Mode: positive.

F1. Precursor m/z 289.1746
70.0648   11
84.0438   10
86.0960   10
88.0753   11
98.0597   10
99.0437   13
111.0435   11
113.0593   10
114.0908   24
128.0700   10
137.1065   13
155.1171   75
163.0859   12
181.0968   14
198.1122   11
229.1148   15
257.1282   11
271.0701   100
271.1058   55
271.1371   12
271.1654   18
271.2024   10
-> Best ion formula, uncertain: C13H25N2O5+. The call may need more than this one scan. Elutes at 162 s.

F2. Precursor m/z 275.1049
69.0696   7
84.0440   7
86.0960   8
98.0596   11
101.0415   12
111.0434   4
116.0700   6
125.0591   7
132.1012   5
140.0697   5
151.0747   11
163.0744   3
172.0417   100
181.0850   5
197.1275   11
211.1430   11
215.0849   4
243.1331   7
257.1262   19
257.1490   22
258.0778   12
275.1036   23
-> Best ion formula, uncertain: C11H19N2O4S+. Confidence 0.75. Elutes at 165 s.
Annotated peaks: 69.0696 C5H9+; 84.0440 C4H6NO+; 86.0960 C5H12N+; 98.0596 C5H8NO+; 101.0415 C5H9S+; 111.0434 C6H7O2+; 116.0700 C5H10NO2+; 125.0591 C7H9O2+; 132.1012 C6H14NO2+; 140.0697 C7H10NO2+; 151.0747 C9H11O2+; 172.0417 C7H10NO2S+; 181.0850 C10H13O3+; 197.1275 C10H17N2O2+; 211.1430 C11H19N2O2+; 243.1331 C11H19N2O4+; 258.0778 C11H16NO4S+; 275.1036 C11H19N2O4S+ (precursor)

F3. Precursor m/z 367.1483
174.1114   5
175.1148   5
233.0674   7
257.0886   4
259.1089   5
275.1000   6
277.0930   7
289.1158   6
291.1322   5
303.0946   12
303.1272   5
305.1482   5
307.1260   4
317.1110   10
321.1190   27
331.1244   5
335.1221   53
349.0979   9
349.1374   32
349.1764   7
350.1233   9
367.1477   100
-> Mass differences fit H2O to 349.1374, CH4O to 335.1221. Tentative formulas, best first: C17H23N2O7+ (score 0.92, explains 54%). Top candidate: [M+H]+ of C17H22N2O7. Under C17H23N2O7+: fragments: 349.1374 C17H21N2O6+, 335.1221 C16H19N2O6+, 317.1110 C16H17N2O5+, 305.1482 C16H21N2O4+, 291.1322 C15H19N2O4+, 289.1158 C15H17N2O4+, 174.1114 C8H16NO3+. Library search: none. Elutes at 169 s.

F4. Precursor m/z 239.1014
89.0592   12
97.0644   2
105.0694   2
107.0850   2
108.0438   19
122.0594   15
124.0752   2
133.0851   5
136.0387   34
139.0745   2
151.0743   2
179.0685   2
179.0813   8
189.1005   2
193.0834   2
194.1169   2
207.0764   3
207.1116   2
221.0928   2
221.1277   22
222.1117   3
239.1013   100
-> Ion C11H15N2O4+, likely [M+H]+ of C11H14N2O4; structure open. Confidence 0.86. Elutes at 173 s.
Annotated peaks: 89.0592 C4H9O2+; 97.0644 C6H9O+; 105.0694 C8H9+; 107.0850 C8H11+; 108.0438 C6H6NO+; 122.0594 C7H8NO+; 124.0752 C7H10NO+; 136.0387 C7H6NO2+; 139.0745 C8H11O2+; 151.0743 C9H11O2+; 179.0685 C10H11O3+; 179.0813 C9H11N2O2+; 239.1013 C11H15N2O4+ (precursor)

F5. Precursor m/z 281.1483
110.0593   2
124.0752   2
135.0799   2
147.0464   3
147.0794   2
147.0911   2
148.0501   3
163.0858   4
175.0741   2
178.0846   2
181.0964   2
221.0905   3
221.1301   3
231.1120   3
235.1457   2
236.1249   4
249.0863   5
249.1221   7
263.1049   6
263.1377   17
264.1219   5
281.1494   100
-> Ion C14H21N2O4+, likely [M+H]+ of C14H20N2O4; structure open. Confidence 0.70. Elutes at 175 s.
Annotated peaks: 110.0593 C6H8NO+; 124.0752 C7H10NO+; 135.0799 C9H11O+; 147.0794 C10H11O+; 147.0911 C9H11N2+; 148.0501 C9H8O2+•; 163.0858 C9H11N2O+; 175.0741 C11H11O2+; 178.0846 C10H12NO2+; 181.0964 C9H13N2O2+; 221.0905 C11H13N2O3+; 231.1120 C13H15N2O2+; 249.1221 C13H17N2O3+; 263.1377 C14H19N2O3+; 264.1219 C14H18NO4+; 281.1494 C14H21N2O4+ (precursor)

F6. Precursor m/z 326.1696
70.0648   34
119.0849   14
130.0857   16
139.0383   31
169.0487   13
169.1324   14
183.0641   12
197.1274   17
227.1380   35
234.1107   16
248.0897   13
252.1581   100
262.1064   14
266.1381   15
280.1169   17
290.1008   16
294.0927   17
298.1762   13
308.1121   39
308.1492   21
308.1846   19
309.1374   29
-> Best ion formula, uncertain: C15H24N3O5+. Another ion of the same compound would help confirm this. Confidence 0.88. Elutes at 178 s.
Annotated peaks: 70.0648 C4H8N+; 119.0849 C9H11+; 130.0857 C6H12NO2+; 139.0383 C7H7O3+; 169.0487 C8H9O4+; 169.1324 C9H17N2O+; 183.0641 C9H11O4+; 197.1274 C10H17N2O2+; 227.1380 C11H19N2O3+; 234.1107 C13H16NO3+; 248.0897 C13H14NO4+; 252.1581 C14H22NO3+; 262.1064 C14H16NO4+; 266.1381 C14H20NO4+; 280.1169 C14H18NO5+

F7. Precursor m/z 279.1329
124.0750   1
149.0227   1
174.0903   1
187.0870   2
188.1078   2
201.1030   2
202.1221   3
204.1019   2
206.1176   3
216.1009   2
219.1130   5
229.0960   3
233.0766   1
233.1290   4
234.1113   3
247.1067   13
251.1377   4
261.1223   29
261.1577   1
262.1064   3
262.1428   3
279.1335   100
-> Best ion formula, uncertain: C14H19N2O4+. Confidence 0.90. Elutes at 182 s.
Annotated peaks: 124.0750 C7H10NO+; 149.0227 C8H5O3+; 174.0903 C11H12NO+; 202.1221 C13H16NO+; 216.1009 C13H14NO2+; 229.0960 C13H13N2O2+; 234.1113 C13H16NO3+; 247.1067 C13H15N2O3+; 251.1377 C13H19N2O3+; 261.1223 C14H17N2O3+; 262.1064 C14H16NO4+; 279.1335 C14H19N2O4+ (precursor)

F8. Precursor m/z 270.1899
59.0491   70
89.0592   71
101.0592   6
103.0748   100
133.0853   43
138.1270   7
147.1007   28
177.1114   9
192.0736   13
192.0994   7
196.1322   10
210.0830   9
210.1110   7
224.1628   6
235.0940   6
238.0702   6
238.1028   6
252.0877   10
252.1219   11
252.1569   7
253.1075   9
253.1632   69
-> [M+NH4]+ of C11H24O6; best candidate, uncertain: 2,5,8,11,14-Pentaoxahexadecan-16-ol, COCCOCCOCCOCCOCCO. Confidence 0.63. Elutes at 192 s.
Annotated peaks: 59.0491 C3H7O+; 89.0592 C4H9O2+; 101.0592 C5H9O2+; 103.0748 C5H11O2+; 133.0853 C6H13O3+; 147.1007 C7H15O3+; 177.1114 C8H17O4+; 253.1632 C11H25O6+
Candidates for C11H24O6 [M+NH4]+, with the chance of each: 63% 2,5,8,11,14-Pentaoxahexadecan-16-ol, COCCOCCOCCOCCOCCO; 37% other

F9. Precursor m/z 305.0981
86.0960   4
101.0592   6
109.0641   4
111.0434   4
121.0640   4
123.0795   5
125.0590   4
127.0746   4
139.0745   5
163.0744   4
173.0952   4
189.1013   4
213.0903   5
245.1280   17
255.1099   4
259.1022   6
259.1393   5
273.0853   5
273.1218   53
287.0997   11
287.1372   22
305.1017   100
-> Ion formula C11H22KO7+; adduct and structure open. Another ion of the same compound would help confirm this. Elutes at 194 s.

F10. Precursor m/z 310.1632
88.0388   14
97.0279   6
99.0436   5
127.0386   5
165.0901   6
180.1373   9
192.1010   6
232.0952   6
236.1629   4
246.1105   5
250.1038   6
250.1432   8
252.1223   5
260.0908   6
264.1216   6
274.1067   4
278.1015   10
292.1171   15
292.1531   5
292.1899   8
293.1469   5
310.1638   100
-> Ion formula C16H24NO5+; adduct and structure open. Confidence 0.91. Elutes at 198 s.
Annotated peaks: 88.0388 C3H6NO2+; 97.0279 C5H5O2+; 99.0436 C5H7O2+; 127.0386 C6H7O3+; 165.0901 C10H13O2+; 180.1373 C11H18NO+; 192.1010 C11H14NO2+; 232.0952 C13H14NO3+; 236.1629 C14H22NO2+; 246.1105 C14H16NO3+; 250.1432 C14H20NO3+; 252.1223 C13H18NO4+; 264.1216 C14H18NO4+; 292.1531 C16H22NO4+; 310.1638 C16H24NO5+ (precursor)

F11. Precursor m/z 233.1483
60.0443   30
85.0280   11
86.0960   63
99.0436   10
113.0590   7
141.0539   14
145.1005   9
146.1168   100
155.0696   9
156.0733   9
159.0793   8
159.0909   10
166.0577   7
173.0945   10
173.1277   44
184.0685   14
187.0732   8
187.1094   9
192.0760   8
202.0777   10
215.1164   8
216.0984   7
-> Ion C10H21N2O4+, likely [M+H]+ of C10H20N2O4; structure open. Likely class: Carboxylic acids and derivatives. Confidence 0.82. Elutes at 203 s.
Annotated peaks: 60.0443 C2H6NO+; 85.0280 C4H5O2+; 86.0960 C5H12N+; 99.0436 C5H7O2+; 113.0590 C6H9O2+; 141.0539 C7H9O3+; 146.1168 C7H16NO2+; 155.0696 C8H11O3+; 173.1277 C8H17N2O2+

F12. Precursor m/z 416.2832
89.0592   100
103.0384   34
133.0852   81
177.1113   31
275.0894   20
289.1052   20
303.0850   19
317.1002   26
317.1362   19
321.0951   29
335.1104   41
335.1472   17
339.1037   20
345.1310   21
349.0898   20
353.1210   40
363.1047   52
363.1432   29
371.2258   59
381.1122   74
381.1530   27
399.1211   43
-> Best ion formula, uncertain: C18H42NO9+. The call may need more than this one scan. Much of the strong signal is not assigned to this ion. Elutes at 205 s.

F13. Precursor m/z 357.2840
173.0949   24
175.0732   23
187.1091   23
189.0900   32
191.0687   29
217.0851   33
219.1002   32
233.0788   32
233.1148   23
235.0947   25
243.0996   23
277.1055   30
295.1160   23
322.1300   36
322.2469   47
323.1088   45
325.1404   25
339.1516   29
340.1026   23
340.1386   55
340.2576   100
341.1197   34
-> Ion formula C18H37N4O3+; adduct and structure open. Another ion of the same compound would help confirm this. Elutes at 207 s.

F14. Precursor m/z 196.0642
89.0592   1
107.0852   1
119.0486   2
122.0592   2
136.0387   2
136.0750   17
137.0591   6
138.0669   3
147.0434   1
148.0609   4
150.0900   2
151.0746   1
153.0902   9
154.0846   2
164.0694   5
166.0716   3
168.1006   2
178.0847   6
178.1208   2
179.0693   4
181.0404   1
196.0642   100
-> Ion C7H10N5S+, likely [M+H]+ of C7H9N5S; structure open. Elutes at 208 s.

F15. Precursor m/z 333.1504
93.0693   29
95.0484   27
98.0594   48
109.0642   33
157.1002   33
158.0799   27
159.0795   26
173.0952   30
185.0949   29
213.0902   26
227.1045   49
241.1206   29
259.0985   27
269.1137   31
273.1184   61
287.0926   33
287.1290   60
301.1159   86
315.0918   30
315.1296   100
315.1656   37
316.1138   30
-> Small ions: 158.0799 C7H12NO3+, 157.1002 C12H13+, 109.0642 C7H9O+, 98.0594 C5H8NO+, 95.0484 C6H7O+, 93.0693 C7H9+. No formula scored well. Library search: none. Elutes at 217 s.

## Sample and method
Listed for the study as a whole: environmental samples, Synechococcus
Mass spectrometer: Q Exactive Plus
Preparation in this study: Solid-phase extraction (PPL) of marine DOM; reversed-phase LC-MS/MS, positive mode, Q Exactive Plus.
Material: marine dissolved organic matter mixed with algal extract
Method: positive mode MS2, Q Exactive Plus
Dataset: DOM Inter-Laboratory-LCMS-2021-Lab030
Repository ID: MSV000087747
